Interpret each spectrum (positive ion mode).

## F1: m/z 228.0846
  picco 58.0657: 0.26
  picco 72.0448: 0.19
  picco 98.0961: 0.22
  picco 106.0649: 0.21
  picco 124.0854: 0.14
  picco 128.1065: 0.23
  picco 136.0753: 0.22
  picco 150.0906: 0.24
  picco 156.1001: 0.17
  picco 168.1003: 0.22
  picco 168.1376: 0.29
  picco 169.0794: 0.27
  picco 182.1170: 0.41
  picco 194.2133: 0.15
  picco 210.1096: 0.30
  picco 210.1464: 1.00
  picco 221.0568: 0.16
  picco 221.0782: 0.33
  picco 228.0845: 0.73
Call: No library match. No formula scored well. Low-mass fragments fit 72.0448 C3H6NO+, 58.0657 C3H8N+. It comes off at 0.9 min.

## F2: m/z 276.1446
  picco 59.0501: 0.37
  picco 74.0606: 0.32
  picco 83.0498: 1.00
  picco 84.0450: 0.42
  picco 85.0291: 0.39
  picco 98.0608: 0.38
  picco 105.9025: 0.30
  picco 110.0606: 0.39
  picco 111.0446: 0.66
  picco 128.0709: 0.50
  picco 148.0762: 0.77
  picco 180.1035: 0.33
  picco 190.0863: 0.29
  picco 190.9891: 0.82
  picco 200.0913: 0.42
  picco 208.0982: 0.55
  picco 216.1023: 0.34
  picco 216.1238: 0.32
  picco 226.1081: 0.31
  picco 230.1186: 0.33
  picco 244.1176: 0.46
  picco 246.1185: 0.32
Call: Ion formula probably C12H22NO6+. A better scan would help confirm this. (p = 0.80). It comes off at 1.1 min.

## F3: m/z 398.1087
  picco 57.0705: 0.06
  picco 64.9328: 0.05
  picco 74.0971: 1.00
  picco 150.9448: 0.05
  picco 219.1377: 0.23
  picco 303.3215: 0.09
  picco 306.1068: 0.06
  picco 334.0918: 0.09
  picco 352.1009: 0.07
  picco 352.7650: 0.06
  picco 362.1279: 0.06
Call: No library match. Candidate ion formulas, none certain: C21H21ClN3OS+ (score 0.77, explains 60%); C14H22N3NaO7P+ (score 0.13, explains 60%). The first would be C21H20ClN3OS as [M+H]+. Low-mass fragments fit 74.0971 C4H12N+, 57.0705 C4H9+. It comes off at 1.7 min.

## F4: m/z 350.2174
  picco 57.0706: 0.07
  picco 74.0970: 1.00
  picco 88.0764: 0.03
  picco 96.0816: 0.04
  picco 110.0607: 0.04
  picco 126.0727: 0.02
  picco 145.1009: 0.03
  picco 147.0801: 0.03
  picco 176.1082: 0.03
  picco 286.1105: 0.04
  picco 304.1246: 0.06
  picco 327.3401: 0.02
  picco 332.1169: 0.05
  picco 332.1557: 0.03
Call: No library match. Candidate ion formulas, none certain: C16H32NO7+ (score 0.54, explains 39%). Low-mass fragments fit 74.0970 C4H12N+. It comes off at 2.0 min.

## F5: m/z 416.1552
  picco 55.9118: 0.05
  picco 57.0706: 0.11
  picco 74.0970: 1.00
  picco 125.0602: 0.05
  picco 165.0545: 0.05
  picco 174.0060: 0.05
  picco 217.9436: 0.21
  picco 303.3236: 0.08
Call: Ion formula probably C18H26NO10+. Another ion of the same compound would help confirm this. (p = 0.64). It comes off at 2.2 min.

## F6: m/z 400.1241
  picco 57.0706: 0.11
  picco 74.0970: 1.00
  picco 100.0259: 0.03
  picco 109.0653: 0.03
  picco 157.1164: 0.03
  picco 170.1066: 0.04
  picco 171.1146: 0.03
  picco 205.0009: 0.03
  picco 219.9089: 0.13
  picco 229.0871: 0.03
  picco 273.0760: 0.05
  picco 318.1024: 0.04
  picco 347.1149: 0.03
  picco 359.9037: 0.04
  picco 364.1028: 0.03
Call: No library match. Candidate ion formulas, none certain: C17H22NO10+ (score 0.72, explains 49%). Low-mass fragments fit 74.0970 C4H12N+. It comes off at 2.3 min.

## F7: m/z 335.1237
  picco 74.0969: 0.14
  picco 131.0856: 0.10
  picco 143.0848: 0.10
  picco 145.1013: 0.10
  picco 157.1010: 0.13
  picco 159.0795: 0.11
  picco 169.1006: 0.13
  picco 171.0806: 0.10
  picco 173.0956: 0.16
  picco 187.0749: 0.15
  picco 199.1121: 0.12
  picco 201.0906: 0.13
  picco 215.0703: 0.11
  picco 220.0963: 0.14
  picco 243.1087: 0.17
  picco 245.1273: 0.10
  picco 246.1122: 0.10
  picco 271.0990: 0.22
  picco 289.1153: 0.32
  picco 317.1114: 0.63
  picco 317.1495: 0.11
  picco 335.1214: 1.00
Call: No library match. No formula scored well. Low-mass fragments fit 171.0806 C12H11O+, 131.0856 C10H11+, 74.0969 C4H12N+. It comes off at 2.4 min.

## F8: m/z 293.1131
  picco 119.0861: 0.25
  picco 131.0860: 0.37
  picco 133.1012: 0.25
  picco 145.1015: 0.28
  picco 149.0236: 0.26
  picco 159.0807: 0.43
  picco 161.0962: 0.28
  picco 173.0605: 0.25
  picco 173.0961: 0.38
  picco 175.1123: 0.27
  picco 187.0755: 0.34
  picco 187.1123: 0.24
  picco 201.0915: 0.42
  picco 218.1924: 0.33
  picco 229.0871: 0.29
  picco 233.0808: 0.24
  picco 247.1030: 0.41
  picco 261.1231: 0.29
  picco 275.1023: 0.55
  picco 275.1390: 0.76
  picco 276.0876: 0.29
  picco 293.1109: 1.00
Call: Ion formula probably C14H17N2O5+. (p = 0.58). It comes off at 2.5 min.

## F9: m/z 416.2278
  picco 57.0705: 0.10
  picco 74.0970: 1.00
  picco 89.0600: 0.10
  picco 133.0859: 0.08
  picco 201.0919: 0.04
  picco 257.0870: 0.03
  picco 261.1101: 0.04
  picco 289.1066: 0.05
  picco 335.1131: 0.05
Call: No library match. Candidate ion formulas, none certain: C20H34NO8+ (score 0.85, explains 72%). Low-mass fragments fit 89.0600 C4H9O2+, 74.0970 C4H12N+, 57.0705 C4H9+. It comes off at 2.7 min.

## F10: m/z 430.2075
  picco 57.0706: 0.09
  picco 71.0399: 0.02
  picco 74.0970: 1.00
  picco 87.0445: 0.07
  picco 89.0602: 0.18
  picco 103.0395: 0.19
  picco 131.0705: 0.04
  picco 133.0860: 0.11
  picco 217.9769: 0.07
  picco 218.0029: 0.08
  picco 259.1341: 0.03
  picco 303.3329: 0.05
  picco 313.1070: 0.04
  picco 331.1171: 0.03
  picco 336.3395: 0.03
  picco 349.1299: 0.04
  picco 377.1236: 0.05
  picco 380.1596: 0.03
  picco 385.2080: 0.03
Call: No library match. No formula scored well. Low-mass fragments fit 103.0395 C4H7O3+, 89.0602 C4H9O2+, 74.0970 C4H12N+. Possible markers: 89.0602 (polyethylene glycol unit). It comes off at 2.9 min.

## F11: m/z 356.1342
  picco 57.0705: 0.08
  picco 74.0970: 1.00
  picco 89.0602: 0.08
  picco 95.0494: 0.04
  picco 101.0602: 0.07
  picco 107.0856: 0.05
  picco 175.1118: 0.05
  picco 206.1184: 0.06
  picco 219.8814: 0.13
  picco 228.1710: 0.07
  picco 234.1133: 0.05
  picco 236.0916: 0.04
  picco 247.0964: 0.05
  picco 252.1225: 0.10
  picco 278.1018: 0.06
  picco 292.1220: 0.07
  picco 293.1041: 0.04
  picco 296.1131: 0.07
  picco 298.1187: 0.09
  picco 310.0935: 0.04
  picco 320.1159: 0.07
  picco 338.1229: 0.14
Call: Ion formula probably C16H22NO8+. (p = 0.58). It comes off at 3.2 min.

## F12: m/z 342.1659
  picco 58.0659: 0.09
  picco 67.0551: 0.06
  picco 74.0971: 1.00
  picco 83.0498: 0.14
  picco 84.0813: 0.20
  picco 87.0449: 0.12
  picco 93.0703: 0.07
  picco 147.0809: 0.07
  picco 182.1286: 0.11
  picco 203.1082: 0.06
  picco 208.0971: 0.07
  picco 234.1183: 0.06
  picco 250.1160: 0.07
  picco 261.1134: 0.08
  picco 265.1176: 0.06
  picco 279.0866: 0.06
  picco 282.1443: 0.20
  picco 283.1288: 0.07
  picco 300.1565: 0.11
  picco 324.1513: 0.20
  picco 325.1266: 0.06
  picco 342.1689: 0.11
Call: Ion formula probably C15H24N3O6+. A better scan would help confirm this. (p = 0.77). It comes off at 3.3 min.

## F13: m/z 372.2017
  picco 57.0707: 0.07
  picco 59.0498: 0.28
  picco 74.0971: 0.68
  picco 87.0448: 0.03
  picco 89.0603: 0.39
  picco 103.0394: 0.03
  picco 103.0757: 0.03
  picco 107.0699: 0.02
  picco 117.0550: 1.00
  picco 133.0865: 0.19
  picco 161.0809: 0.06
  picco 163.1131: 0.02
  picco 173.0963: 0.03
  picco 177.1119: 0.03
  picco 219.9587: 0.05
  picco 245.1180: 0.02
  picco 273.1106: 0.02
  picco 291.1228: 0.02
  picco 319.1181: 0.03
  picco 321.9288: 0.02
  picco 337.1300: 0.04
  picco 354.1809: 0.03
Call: Ion formula probably C18H30NO7+. (p = 0.65). It comes off at 3.3 min.

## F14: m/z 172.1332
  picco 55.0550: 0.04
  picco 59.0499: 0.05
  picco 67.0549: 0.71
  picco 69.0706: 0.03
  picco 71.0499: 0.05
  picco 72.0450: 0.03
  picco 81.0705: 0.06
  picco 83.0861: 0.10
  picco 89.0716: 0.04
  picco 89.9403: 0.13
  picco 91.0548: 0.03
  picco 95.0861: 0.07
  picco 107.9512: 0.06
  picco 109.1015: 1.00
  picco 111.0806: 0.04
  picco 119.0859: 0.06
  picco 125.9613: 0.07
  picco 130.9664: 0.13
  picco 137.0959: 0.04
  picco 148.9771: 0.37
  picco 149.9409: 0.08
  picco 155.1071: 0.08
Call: C9H18NO2+; most likely C9H14O2 as [M+NH4]+. No structure assigned. (p = 0.89). It comes off at 3.5 min.

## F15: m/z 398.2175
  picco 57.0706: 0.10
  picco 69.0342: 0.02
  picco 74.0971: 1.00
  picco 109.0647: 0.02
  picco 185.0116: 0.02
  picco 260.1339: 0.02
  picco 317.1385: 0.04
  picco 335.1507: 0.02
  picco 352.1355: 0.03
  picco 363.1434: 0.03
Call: Ion formula probably C20H32NO7+. (p = 0.61). It comes off at 3.9 min.

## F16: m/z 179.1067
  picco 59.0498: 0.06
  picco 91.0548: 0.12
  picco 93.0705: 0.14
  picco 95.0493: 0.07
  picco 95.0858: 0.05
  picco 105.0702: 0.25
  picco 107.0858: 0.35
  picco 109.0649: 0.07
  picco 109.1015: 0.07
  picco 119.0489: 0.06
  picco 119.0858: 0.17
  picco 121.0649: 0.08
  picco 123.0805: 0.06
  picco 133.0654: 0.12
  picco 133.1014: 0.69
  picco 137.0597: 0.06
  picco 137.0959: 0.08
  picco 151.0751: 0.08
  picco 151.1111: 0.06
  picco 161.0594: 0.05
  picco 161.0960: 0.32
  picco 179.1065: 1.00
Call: C11H15O2+; most likely C11H14O2 as [M+H]+. No structure assigned. (p = 0.77). It comes off at 4.2 min.
Candidates, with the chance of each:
  Loliolide, CC1(C)CC(O)CC2(C)OC(=O)C=C12 as [M+H-H2O]+: 19%
  4a,7-dimethyl-6,8a-dihydro-5H-chromen-2-one, CC1=CC2OC(=O)C=CC2(C)CC1 as [M+H]+: 4%
  not listed: 77%

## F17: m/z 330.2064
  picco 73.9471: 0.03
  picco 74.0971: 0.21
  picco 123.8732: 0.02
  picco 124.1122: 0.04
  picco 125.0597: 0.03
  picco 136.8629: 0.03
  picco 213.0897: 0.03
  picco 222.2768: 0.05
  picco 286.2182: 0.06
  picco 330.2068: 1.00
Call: Ion formula probably C20H28NO3+. (p = 0.84). It comes off at 4.4 min.

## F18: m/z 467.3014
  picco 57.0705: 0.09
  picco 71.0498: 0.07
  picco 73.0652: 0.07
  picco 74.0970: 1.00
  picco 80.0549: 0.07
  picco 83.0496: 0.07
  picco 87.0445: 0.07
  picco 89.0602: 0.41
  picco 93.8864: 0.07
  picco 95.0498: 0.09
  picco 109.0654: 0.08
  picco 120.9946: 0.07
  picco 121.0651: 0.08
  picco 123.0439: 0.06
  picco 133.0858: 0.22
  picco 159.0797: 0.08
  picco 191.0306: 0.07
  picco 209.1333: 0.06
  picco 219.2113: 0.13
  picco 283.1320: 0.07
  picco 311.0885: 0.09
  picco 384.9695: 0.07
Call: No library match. No formula scored well. Low-mass fragments fit 95.0498 C6H7O+, 89.0602 C4H9O2+, 74.0970 C4H12N+. Possible markers: 89.0602 (polyethylene glycol unit). It comes off at 4.8 min.

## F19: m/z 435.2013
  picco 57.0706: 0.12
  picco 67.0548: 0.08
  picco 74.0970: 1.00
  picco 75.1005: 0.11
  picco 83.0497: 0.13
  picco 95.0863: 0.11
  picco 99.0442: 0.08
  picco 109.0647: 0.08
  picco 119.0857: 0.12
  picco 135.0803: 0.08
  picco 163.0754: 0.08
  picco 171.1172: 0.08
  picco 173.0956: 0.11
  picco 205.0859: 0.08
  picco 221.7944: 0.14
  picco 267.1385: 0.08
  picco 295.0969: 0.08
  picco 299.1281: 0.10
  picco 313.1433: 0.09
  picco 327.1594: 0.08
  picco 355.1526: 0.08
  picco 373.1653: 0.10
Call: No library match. No formula scored well. Low-mass fragments fit 119.0857 C9H11+, 83.0497 C5H7O+, 74.0970 C4H12N+. It comes off at 5.8 min.

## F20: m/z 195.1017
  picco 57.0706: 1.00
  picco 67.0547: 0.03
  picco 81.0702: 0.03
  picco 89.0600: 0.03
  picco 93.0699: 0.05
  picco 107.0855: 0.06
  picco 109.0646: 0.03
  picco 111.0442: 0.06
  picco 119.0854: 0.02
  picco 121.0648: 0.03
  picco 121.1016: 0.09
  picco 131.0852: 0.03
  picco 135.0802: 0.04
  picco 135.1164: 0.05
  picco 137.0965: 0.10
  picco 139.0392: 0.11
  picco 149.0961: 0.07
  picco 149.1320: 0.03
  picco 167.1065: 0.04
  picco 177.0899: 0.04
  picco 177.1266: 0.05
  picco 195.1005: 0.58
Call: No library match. No formula scored well. Precursor loses C4H8 to 139.0392. Low-mass fragments fit 139.0392 C7H7O3+, 137.0965 C9H13O+, 121.1016 C9H13+. It comes off at 6.0 min.

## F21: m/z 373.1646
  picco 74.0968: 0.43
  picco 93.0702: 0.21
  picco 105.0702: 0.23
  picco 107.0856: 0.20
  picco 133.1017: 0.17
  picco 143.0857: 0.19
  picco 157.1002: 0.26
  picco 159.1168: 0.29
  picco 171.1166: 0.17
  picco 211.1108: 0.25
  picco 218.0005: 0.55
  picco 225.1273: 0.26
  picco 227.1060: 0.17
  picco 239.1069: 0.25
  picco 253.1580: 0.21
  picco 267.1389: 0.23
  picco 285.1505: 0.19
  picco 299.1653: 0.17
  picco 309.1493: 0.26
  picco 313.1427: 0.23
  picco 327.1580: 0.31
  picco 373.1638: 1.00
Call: The ion is C21H25O6+. (p = 0.94). It comes off at 6.3 min.

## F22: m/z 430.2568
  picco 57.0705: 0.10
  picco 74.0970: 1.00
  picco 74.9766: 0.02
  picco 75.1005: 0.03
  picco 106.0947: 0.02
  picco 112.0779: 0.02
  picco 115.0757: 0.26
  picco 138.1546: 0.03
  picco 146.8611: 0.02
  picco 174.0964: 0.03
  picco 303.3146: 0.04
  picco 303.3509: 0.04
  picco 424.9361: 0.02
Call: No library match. Candidate ion formulas, none certain: C18H41NO8P+ (score 0.45, explains 52%). Low-mass fragments fit 115.0757 C6H11O2+, 74.0970 C4H12N+, 57.0705 C4H9+. It comes off at 6.9 min.

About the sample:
Source given for the study: environmental samples
Instrument: Q Exactive HF
Preparation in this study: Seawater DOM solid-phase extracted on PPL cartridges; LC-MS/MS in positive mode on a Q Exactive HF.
This injection: setting: ocean cast 43; material: seawater dissolved organic matter; extract: PPL solid-phase extraction; method: LC-MS/MS positive mode, Q Exactive HF
Study: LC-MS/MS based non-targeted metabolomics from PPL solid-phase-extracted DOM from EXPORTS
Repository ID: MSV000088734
